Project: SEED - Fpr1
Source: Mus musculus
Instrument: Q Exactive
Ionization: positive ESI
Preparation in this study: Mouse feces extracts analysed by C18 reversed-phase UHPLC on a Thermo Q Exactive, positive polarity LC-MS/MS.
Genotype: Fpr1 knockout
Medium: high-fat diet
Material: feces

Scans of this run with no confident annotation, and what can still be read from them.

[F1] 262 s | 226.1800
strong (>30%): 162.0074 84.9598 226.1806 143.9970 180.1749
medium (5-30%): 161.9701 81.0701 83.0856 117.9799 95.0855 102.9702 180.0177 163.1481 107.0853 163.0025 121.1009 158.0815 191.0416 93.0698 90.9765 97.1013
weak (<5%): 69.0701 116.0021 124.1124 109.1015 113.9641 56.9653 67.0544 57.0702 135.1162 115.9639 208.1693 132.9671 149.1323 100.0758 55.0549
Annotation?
Best ion formula, uncertain: C13H24NO2+. Some main peaks are unassigned, so the spectrum may be mixed.

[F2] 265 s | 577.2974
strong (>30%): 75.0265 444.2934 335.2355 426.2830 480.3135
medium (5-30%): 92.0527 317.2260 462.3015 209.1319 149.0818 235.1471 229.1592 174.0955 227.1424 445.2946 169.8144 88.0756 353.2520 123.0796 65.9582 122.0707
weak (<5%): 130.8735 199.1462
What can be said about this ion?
C27H49N2O7S2+; most likely C27H45NO7S2 as [M+NH4]+. No structure assigned. Class: Steroids and steroid derivatives.
Fragment ions: 480.3135 C27H46NO4S+; 335.2355 C16H35N2O3S+; 235.1471 C10H23N2O2S+; 229.1592 C16H21O+; 227.1424 C16H19O+; 174.0955 C8H16NOS+; 149.0818 C6H13O4+; 123.0796 C8H11O+; 92.0527 C3H10NS+; 88.0756 C4H10NO+; 75.0265 C3H7S+
Chance of each structure for C27H45NO7S2 [M+NH4]+: CSCCNC(=O)CCC(C)C1CCC2C3C(=O)CC4CC(OS(=O)(=O)O)CCC4(C)C3CC(O)C12C (in silico), p=0.20; something else, p=0.80

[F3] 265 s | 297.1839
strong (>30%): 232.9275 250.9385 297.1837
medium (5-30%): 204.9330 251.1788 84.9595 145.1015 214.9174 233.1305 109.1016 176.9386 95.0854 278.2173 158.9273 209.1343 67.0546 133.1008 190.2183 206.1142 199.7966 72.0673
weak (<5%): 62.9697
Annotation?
Composition C20H25O2+; not identified further. A better scan would help confirm this. Some main peaks are unassigned, so the spectrum may be mixed.

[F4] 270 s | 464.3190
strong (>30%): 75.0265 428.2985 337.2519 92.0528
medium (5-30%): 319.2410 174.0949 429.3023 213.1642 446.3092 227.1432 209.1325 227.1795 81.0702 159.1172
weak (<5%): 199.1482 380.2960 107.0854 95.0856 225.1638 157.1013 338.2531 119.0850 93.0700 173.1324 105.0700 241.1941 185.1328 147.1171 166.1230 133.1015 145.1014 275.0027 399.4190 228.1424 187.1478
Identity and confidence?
Tentatively CSCCNC(=O)CCC(C)C1CCC2C3C(O)CC4CC(O)CCC4(C)C3CC(O)C12C (C27H47NO4S, [M+H-H2O]+). Class: Steroids and steroid derivatives.
Fragment ions: 446.3092 C27H44NO2S+; 428.2985 C27H42NOS+; 337.2519 C24H33O+; 319.2410 C24H31+; 227.1795 C17H23+; 227.1432 C16H19O+; 213.1642 C16H21+; 209.1325 C16H17+; 199.1482 C15H19+; 174.0949 C8H16NOS+; 159.1172 C12H15+; 92.0528 C3H10NS+; 81.0702 C6H9+; 75.0265 C3H7S+
Chance of each structure for C27H47NO4S [M+H-H2O]+: CSCCNC(=O)CCC(C)C1CCC2C3C(O)CC4CC(O)CCC4(C)C3CC(O)C12C, p=0.57; CSCCNC(=O)CCC(C)C1CCC2C3C(O)C(O)C4CC(O)CCC4(C)C3CCC12C, p=0.09; something else, p=0.34

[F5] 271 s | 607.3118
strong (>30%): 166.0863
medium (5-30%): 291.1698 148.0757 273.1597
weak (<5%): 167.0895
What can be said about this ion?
Best ion formula, uncertain: C33H43N4O7+. Class: Tetrapyrroles and derivatives.
Fragment ions: 291.1698 C16H23N2O3+; 273.1597 C16H21N2O2+; 166.0863 C9H12NO2+; 148.0757 C9H10NO+

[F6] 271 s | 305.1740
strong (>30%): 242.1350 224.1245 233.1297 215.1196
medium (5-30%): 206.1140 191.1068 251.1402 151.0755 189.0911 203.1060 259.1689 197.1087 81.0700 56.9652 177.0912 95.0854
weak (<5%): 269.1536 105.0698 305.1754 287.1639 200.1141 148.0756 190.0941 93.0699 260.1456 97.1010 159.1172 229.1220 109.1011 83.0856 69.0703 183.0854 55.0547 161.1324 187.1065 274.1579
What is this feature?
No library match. No formula scored well. Fragments with one fitting formula: 95.0854 C7H11+, 81.0700 C6H9+.

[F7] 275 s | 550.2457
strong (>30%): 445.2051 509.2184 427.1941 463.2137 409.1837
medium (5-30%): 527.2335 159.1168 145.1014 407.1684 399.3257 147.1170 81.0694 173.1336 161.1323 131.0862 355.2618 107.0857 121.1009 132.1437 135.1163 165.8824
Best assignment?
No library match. Ranked ion formulas (unconfirmed): C28H40NO8S+ (score 0.50, explains 85%). Fragments with one fitting formula: 161.1323 C12H17+, 159.1168 C12H15+, 147.1170 C11H15+, 145.1014 C11H13+, 135.1163 C10H15+, 131.0862 C10H11+, 121.1009 C9H13+, 107.0857 C8H11+, 81.0694 C6H9+.

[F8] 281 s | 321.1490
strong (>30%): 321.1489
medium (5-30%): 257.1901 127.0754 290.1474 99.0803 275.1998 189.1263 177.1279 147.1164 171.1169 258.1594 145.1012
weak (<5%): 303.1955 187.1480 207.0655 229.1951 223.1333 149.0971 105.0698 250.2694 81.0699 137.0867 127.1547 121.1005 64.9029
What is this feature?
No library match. No formula scored well. Fragments with one fitting formula: 171.1169 C13H15+, 147.1164 C11H15+, 145.1012 C11H13+, 127.0754 C7H11O2+, 105.0698 C8H9+, 99.0803 C6H11O+, 81.0699 C6H9+.
